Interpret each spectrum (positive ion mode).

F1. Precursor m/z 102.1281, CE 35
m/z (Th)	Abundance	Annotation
58.0659	443	C3H8N+ (loss of C3H8)
72.0814	229	C4H10N+ (loss of C2H6)
74.0970	1549	C4H12N+ (loss of C2H4)
102.1281	10000	precursor
-> Tentatively Triethylamine, CCN(CC)CC (C6H15N, [M+H]+). Class: Organonitrogen compounds. Eluted at 10.8 min.
Candidates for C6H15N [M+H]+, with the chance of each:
Triethylamine, CCN(CC)CC (0.55)
other (0.45)

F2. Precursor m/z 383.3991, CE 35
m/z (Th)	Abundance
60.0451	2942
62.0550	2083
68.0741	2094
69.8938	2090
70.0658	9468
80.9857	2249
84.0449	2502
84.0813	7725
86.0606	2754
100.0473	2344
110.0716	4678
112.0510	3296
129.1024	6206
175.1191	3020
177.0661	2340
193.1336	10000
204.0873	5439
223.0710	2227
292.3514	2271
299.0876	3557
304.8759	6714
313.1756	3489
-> Ion formula probably C24H51N2O+. Another ion of the same compound would help confirm this. Much of the strong signal is not assigned to this ion. Eluted at 10.8 min.

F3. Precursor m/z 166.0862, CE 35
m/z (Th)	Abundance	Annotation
70.0658	2981	C4H8N+ (loss of C5H4O2)
71.0692	352
97.1065	379
116.0707	406	C5H10NO2+ (loss of C4H2)
120.0809	10000	C8H10N+ (loss of CH2O2)
121.0839	321
166.0867	356	precursor
-> Tentatively Phenylalanine, NC(Cc1ccccc1)C(=O)O (C9H11NO2, [M+H]+). Class: Carboxylic acids and derivatives. Eluted at 10.8 min.
Candidates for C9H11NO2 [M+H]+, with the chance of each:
Phenylalanine, NC(Cc1ccccc1)C(=O)O (0.63)
other (0.37)

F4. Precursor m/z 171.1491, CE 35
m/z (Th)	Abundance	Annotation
70.0658	1774	C4H8N+
72.0450	1540	C3H6NO+ (loss of C6H13N)
83.0860	450	C6H11+ (loss of C3H8N2O)
84.0813	411	C5H10N+ (loss of C4H9NO)
89.0714	2634	C3H9N2O+ (loss of C6H10)
110.0715	344
125.1075	10000	C7H13N2+ (loss of C2H6O)
128.0342	473
147.1127	324
154.0862	807
155.0450	588
171.1492	5301	precursor
-> Ion C9H19N2O+, likely [M+H]+ of C9H18N2O; structure open. The spectrum may be mixed. Eluted at 10.8 min.

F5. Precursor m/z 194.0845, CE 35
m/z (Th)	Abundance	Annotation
59.0498	227	C3H7O+
70.0658	2450	C4H8N+
71.0736	380
72.0814	4849	C4H10N+
112.0873	173
123.0112	2612	C3H7O3S+ (loss of C4H9N)
127.0867	364
135.0441	1050
147.0803	299
148.0389	781
163.0387	400
165.1003	1321
176.9615	5269
177.1386	960
185.1030	179
194.0846	10000	precursor
-> Ion formula probably C7H16NO3S+. This scan alone may not settle the call. The spectrum may be mixed. Eluted at 10.8 min.
Candidates, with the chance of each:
C=C[N+](C)(C)CCCS(=O)(=O)O as [M]+ (in silico) (0.09)
3-[2-hydroxypropyl(methyl)amino]propane-1-sulfonic acid, CC(O)CN(C)CCCS(=O)(=O)O as [M+H-H2O]+ (0.03)
C[N+](C)(CCO)CCCS(=O)(=O)[O-] as [M+H-H2O]+ (0.03)
other (0.85)

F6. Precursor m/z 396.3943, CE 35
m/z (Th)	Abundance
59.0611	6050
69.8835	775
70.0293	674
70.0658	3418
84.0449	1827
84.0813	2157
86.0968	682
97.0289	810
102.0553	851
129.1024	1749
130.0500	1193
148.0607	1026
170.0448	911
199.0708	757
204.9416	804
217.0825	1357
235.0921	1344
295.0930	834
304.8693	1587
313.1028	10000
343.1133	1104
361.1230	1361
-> Ion formula probably C24H50N3O+. Another ion of the same compound would help confirm this. Much of the strong signal is not assigned to this ion. Eluted at 10.8 min.

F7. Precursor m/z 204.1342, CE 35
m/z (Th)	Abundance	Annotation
84.0449	2822	C4H6NO+
84.0813	5254	C5H10N+
102.0553	2773	C4H8NO2+
114.0551	423	C5H8NO2+ (loss of C3H10N2O)
124.0393	600
129.1023	4336	C6H13N2O+ (loss of C2H5NO2)
130.0499	10000	C5H8NO3+ (loss of C3H10N2)
130.0863	2878	C6H12NO2+ (loss of C2H6N2O)
138.0549	1121
141.0658	1404	C6H9N2O2+ (loss of C2H9NO)
141.1022	514	C7H13N2O+ (loss of CH5NO2)
144.0654	395
147.1128	1716	C6H15N2O2+ (loss of C2H3NO)
148.0604	9136
149.0234	1234
159.0763	1170	C6H11N2O3+ (loss of C2H7N)
169.0972	355
170.0447	6641
186.1237	988	C8H16N3O2+ (loss of H2O)
187.0712	1475
187.1072	956
204.1341	2805	precursor
-> Ion C8H18N3O3+, likely [M+H]+ of C8H17N3O3; structure open. Eluted at 10.8 min.
Candidates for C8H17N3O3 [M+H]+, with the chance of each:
GK dipeptide, NCCCCC(NC(=O)CN)C(=O)O (0.32)
other (0.68)

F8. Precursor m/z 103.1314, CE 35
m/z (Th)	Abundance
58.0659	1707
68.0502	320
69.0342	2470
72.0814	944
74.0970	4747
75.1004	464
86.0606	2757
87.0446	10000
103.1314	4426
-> Unassigned. Eluted at 10.8 min.

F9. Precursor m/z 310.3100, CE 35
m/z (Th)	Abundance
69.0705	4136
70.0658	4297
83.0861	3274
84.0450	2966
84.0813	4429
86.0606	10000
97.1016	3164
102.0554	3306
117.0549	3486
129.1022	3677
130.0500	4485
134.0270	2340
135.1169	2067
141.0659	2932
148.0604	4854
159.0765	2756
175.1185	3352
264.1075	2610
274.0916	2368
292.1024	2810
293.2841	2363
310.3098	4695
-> Composition C20H40NO+; not identified further. This scan alone may not settle the call. The spectrum may be mixed. Eluted at 10.9 min.

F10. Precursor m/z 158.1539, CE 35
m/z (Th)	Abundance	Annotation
58.0659	1331	C3H8N+
70.0658	2468	C4H8N+ (loss of C5H12O)
84.0449	148
84.0814	94
85.0653	180	C5H9O+ (loss of C4H11N)
86.0606	75
96.0447	90
96.9956	269
102.0917	407	C5H12NO+ (loss of C4H8)
112.0760	100
113.0712	2417
114.0553	508
115.0869	351
116.0705	137
123.1170	492	C9H15+ (loss of H2O + NH3)
140.1432	108	C9H18N+ (loss of H2O)
158.1539	10000	precursor
-> [M+H]+ of C9H19NO, probably 2,2,6,6-Tetramethyl-4-piperidinol, CC1(C)CC(O)CC(C)(C)N1. Eluted at 10.9 min.
Candidates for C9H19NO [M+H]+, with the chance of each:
2,2,6,6-Tetramethyl-4-piperidinol, CC1(C)CC(O)CC(C)(C)N1 (0.72)
other (0.28)

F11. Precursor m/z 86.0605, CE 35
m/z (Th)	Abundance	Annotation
58.0659	388	C3H8N+ (loss of CO)
58.9957	2222
68.0501	959	C4H6N+ (loss of H2O)
69.0342	8291	C4H5O+ (loss of NH3)
86.0606	10000	precursor
-> Ion formula probably C4H8NO+. Eluted at 10.9 min.

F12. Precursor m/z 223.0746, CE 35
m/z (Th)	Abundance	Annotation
56.0503	538	C3H6N+
58.0659	700	C3H8N+
70.0658	319
84.0813	693	C5H10N+
88.0221	3406	C3H6NS+
91.0548	314
93.0705	856	C7H9+
112.0508	385
119.0493	840
121.0649	692
134.0271	10000	C4H8NO2S+ (loss of C3H7NO2)
149.0234	636
163.0388	336
165.0547	1278
178.1229	714
205.9016	370
223.0744	1116	precursor
-> [M+H]+ of C7H14N2O4S, probably Cystathionine, NC(CCSCC(N)C(=O)O)C(=O)O. Class: Carboxylic acids and derivatives. Eluted at 10.9 min.
Candidates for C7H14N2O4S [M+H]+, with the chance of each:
Cystathionine, NC(CCSCC(N)C(=O)O)C(=O)O (0.80)
other (0.20)

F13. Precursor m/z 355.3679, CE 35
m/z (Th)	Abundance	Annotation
57.0706	3088	C4H9+
69.0706	5698	C5H9+
70.0657	5879	C4H8N+
83.0860	4463	C6H11+
84.0813	4021	C5H10N+
95.0860	3625	C7H11+
97.1016	6963	C7H13+
109.1013	2620	C8H13+
110.0715	2590
111.0807	2629	C7H11O+
111.1169	2681	C8H15+
114.0914	3147	C6H12NO+
116.0708	10000
121.1012	3069	C9H13+
132.0113	3899
146.0267	4033
178.0167	2903
238.0200	3538
303.3047	3779
304.8766	3262
321.3146	5205
338.3415	8271	C22H44NO+ (loss of NH3)
-> Composition C22H47N2O+; not identified further. Eluted at 10.9 min.

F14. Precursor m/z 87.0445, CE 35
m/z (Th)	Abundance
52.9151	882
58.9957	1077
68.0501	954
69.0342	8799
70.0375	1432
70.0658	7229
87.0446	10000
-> Neutral losses: H2O to 69.0342. Fragments with one fitting formula: 69.0342 C4H5O+. Eluted at 10.9 min.

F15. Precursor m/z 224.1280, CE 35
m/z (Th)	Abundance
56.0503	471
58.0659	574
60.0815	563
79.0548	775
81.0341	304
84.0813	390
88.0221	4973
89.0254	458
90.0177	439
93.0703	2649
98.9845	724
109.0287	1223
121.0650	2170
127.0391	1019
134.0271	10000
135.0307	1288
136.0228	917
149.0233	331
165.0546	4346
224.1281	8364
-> Ion formula probably C12H18NO3+. Eluted at 10.9 min.

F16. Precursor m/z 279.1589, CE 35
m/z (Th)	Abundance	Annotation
57.0707	540	C4H9+
70.0658	455
84.0813	425
138.0551	331
149.0234	10000	C8H5O3+
150.0269	405
-> [M+H]+ of C16H22O4; a weak lead is Dibutyl phthalate, CCCCOC(=O)c1ccccc1C(=O)OCCCC or something close to it. Class: Benzene and substituted derivatives. This scan alone may not settle the call. Eluted at 10.9 min.
Candidates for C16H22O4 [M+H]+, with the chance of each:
Dibutyl phthalate, CCCCOC(=O)c1ccccc1C(=O)OCCCC (0.53)
Diisobutyl phthalate, CC(C)COC(=O)c1ccccc1C(=O)OCC(C)C (0.10)
MEHP, CCCCC(CC)COC(=O)c1ccccc1C(=O)O (0.04)
Octyl hydrogen phthalate, CCCCCCCCOC(=O)c1ccccc1C(=O)O (0.04)
Butyl isobutyl phthalate, CCCCOC(=O)c1ccccc1C(=O)OCC(C)C (0.03)
other (0.26)

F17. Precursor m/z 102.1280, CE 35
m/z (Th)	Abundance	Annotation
58.0659	442	C3H8N+ (loss of C3H8)
72.0814	260	C4H10N+ (loss of C2H6)
74.0971	1392	C4H12N+ (loss of C2H4)
102.1281	10000	precursor
-> Tentatively Triethylamine, CCN(CC)CC (C6H15N, [M+H]+). Class: Organonitrogen compounds. Eluted at 10.9 min.
Candidates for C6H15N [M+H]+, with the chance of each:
Triethylamine, CCN(CC)CC (0.55)
other (0.45)

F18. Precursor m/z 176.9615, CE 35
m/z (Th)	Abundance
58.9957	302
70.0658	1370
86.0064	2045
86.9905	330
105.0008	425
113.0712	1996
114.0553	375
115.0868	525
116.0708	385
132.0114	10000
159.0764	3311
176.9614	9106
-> No annotation. Eluted at 11.0 min.

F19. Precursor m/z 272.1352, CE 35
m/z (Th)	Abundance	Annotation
60.0563	283
70.0658	826	C4H8N+
125.0711	761	C6H9N2O+
152.0820	413	C7H10N3O+
153.0658	2494	C7H9N2O2+
175.1187	399	C6H15N4O2+ (loss of C4H3NO2)
194.0925	426	C9H12N3O2+ (loss of CH6N2O2)
195.0764	8628	C9H11N2O3+ (loss of CH7N3O)
196.0800	297
212.1029	463	C9H14N3O3+ (loss of CH4N2O)
213.0869	8716	C9H13N2O4+ (loss of CH5N3)
214.0706	285
214.0901	301
255.1085	1760	C10H15N4O4+ (loss of NH3)
272.1351	10000	precursor
-> Ion C10H18N5O4+, likely [M+H]+ of C10H17N5O4; structure open. Class: Carboxylic acids and derivatives. Eluted at 11.0 min.
Candidates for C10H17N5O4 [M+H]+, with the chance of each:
cyclo(L-arginyl-aspartyl), N=C(N)NCCCC1NC(=O)C(CC(=O)O)NC1=O (0.30)
other (0.70)

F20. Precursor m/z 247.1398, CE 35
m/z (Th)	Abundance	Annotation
70.0658	4355	C4H8N+
84.0813	7676	C5H10N+
97.0288	1387	C5H5O2+
116.0710	3281	C5H10NO2+
129.1023	7451	C6H13N2O+
130.0500	2371	C5H8NO3+
130.0865	4849	C6H12NO2+
132.0769	1702	C4H10N3O2+
136.0619	10000
142.0863	1339	C7H12NO2+
147.1129	3464	C6H15N2O2+
148.0605	1316	C5H10NO4+ (loss of C4H9N3)
149.0710	6533	C8H9N2O+ (loss of CH10N2O3)
150.0548	2798	C8H8NO2+ (loss of CH11N3O2)
158.0924	1643	C6H12N3O2+ (loss of C3H7NO2)
172.0967	1283	C8H14NO3+ (loss of CH5N3O)
175.1191	1838	C6H15N4O2+ (loss of C3H4O2)
186.1237	1914	C8H16N3O2+ (loss of CH3NO2)
187.1078	2141	C8H15N2O3+ (loss of CH4N2O)
204.1343	6113	C8H18N3O3+ (loss of HNCO)
229.1546	3506
247.1399	8179	precursor
-> Ion C9H19N4O4+, likely [M+H]+ of C9H18N4O4; structure open. Eluted at 11.0 min.

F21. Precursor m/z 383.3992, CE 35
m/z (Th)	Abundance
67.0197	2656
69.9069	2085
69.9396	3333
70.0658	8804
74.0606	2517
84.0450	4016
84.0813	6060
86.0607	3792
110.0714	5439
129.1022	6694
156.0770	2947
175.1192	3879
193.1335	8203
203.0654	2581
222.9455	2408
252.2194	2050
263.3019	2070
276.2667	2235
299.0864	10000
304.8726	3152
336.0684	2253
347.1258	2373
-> Ion formula probably C24H51N2O+. Another ion of the same compound would help confirm this. Much of the strong signal is not assigned to this ion. Eluted at 11.0 min.

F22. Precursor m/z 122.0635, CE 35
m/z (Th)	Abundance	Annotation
69.9371	702
69.9553	849
70.0661	1093	C4H8N+ (loss of H4OS)
75.9173	742
77.0061	1041	C2H5OS+ (loss of C2H7N)
105.0373	10000	C4H9OS+ (loss of NH3)
105.0703	972
-> Ion formula probably C4H12NOS+. Eluted at 11.0 min.
Candidates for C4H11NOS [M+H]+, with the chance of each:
2-(2-aminoethylsulfanyl)ethanol, NCCSCCO (0.12)
other (0.88)

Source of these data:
Organism: Bacteroides fragilis
Instrument: Thermo Q-Exactive HF
Preparation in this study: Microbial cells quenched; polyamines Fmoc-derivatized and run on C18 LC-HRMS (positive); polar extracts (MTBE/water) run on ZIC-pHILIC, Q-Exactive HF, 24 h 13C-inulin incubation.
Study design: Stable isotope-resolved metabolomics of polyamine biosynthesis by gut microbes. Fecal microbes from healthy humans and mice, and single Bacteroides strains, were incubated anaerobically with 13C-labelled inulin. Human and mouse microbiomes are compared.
Sample metadata: time: 24 h; strain: ATCC 25285; method: HILIC-HRMS; treatment: 13C-labelled inulin tracer; material: microbial cells
Dataset: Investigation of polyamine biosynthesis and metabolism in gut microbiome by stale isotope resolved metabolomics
